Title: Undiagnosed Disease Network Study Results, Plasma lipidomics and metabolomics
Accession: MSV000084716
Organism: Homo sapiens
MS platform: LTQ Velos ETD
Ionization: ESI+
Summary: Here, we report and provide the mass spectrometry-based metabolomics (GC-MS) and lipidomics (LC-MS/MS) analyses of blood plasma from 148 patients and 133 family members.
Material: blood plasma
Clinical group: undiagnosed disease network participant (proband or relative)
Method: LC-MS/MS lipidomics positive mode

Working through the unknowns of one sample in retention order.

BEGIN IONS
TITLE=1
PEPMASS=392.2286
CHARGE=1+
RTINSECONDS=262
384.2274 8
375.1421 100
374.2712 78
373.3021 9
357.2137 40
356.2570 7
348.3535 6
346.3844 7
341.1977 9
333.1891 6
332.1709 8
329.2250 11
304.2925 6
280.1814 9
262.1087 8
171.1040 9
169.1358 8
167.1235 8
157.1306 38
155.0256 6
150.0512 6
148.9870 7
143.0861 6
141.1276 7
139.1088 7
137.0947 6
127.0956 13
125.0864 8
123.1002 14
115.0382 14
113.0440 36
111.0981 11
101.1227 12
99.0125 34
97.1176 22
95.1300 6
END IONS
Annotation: Low-mass fragments fit 143.0861 C11H11+, 141.1276 C9H17O+.

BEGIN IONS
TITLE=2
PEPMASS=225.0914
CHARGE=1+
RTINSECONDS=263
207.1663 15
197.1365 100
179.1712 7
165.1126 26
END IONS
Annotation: Ion formula C15H13O2+; adduct and structure open. This scan alone may not settle the call.

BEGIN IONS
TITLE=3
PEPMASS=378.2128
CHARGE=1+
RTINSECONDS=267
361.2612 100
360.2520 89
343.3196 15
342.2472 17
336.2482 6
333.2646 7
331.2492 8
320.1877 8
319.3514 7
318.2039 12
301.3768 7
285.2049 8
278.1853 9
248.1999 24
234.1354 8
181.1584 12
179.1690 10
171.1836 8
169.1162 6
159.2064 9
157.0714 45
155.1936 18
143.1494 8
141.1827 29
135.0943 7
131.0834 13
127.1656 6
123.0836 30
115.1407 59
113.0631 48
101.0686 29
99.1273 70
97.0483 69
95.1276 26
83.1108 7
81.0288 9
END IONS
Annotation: Tentative composition C17H32NO8+. This scan alone may not settle the call. Much of the strong signal is not assigned to this ion.

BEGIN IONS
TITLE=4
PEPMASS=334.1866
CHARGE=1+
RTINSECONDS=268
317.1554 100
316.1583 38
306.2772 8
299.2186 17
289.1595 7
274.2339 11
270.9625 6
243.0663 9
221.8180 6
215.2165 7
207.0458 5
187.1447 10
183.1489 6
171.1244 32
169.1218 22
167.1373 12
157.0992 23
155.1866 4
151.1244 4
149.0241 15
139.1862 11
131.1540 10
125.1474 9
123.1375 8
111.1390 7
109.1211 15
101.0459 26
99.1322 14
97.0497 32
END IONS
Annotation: Ion formula C15H28NO7+; adduct and structure open. This scan alone may not settle the call.

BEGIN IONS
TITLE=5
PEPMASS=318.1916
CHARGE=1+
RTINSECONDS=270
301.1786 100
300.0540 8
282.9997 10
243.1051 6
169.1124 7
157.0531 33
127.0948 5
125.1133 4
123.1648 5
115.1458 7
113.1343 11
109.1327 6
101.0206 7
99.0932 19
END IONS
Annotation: Ion formula C15H28NO6+; adduct and structure open. This scan alone may not settle the call. Much of the strong signal is not assigned to this ion.

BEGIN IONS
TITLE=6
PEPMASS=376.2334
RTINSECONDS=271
208.1639 5
171.0639 6
169.0863 12 C9H13O3+
168.9212 5
168.9104 5
157.0860 51 C8H13O3+
143.0711 7 C7H11O3+
142.0989 21
141.0911 19 C8H13O2+
138.0912 5 C8H12NO+
137.0965 10 C9H13O+
133.0498 5 C5H9O4+
128.8820 5
127.0751 8 C7H11O2+
125.0596 8 C7H9O2+
124.0475 6
123.0808 17 C8H11O+
115.0753 33 C6H11O2+
113.0599 23 C6H9O2+
111.0803 11 C7H11O+
111.0437 11 C6H7O2+
109.0649 11 C7H9O+
101.0598 13 C5H9O2+
99.0808 9 C6H11O+
99.0439 100 C5H7O2+
97.0647 38 C6H9O+
95.0499 5 C6H7O+
END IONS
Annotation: Tentative composition C18H34NO7+. This scan alone may not settle the call. Estimated probability 0.68.

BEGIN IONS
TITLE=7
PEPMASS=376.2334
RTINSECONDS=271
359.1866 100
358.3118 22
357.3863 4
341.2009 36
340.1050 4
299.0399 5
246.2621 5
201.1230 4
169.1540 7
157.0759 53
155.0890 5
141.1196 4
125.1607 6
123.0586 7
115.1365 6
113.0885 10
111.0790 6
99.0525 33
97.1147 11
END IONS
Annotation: Tentative composition C18H34NO7+. This scan alone may not settle the call. Much of the strong signal is not assigned to this ion.

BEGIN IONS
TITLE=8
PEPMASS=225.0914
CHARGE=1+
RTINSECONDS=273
225.0913 57 C15H13O2+ precursor
197.0963 100 C14H13O+ (CO lost)
165.0701 22 C13H9+ (C2H4O2 lost)
105.0334 6 C7H5O+
END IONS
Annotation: [M+H-H2O]+ of C15H14O3; best candidate, uncertain: methyl 2-hydroxy-2,2-diphenylacetate, COC(=O)C(O)(c1ccccc1)c1ccccc1. Estimated probability 0.69.
Possible structures for C15H14O3 [M+H-H2O]+ (probability): methyl 2-hydroxy-2,2-diphenylacetate, COC(=O)C(O)(c1ccccc1)c1ccccc1: 69%; none of these: 31%
